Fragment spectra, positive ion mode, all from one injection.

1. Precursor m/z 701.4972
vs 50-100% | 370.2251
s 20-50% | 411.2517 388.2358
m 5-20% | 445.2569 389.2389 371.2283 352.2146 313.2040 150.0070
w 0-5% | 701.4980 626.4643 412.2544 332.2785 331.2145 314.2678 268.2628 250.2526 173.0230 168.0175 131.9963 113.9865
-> Formula candidates: C34H75N2O8P2+ (97% of fragment height). The first would be C34H74N2O8P2 as [M+H]+. Observed at 293 s.

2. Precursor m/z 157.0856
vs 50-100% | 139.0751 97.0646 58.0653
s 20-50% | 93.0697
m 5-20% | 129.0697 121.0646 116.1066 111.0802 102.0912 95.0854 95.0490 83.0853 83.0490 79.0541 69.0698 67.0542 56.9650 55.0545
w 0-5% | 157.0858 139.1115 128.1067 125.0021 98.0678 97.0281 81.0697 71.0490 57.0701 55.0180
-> Losses from the precursor: H2O to 139.0751, CH2O2 to 111.0802, C2H4O2 to 97.0646, CH2O2 + H2O to 93.0697. C8H13O3+; most likely C8H12O3 as [M+H]+. No structure assigned. Confidence 0.85. Observed at 303 s.
Candidates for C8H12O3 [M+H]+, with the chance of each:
- 6-(2-oxopropyl)oxan-2-one, CC(=O)CC1CCCC(=O)O1 0.07
- 5-butanoyloxolan-2-one, CCCC(=O)C1CCC(=O)O1 0.07
- 3-(3-oxobutyl)oxolan-2-one, CC(=O)CCC1CCOC1=O 0.04
- none of these 0.82

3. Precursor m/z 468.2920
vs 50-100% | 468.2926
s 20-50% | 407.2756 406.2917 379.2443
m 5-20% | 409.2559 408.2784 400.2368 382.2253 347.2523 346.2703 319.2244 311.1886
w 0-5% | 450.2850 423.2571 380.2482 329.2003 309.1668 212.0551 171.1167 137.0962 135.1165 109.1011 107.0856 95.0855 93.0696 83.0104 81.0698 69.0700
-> C23H43NNaO7+; most likely C23H43NO7 as [M+Na]+. No structure assigned. Another ion of the same compound would help confirm this. Confidence 0.72. Observed at 305 s.

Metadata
Species: Alternaria
Acquired on: Q Exactive
Preparation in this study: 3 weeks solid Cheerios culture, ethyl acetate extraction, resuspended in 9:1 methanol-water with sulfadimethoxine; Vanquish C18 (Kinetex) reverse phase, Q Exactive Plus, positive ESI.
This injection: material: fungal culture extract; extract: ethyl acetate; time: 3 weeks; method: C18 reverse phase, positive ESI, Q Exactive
Project: Chemical and Genetic Fungal Diversity
Tags: LCMS, ALTERNARIA
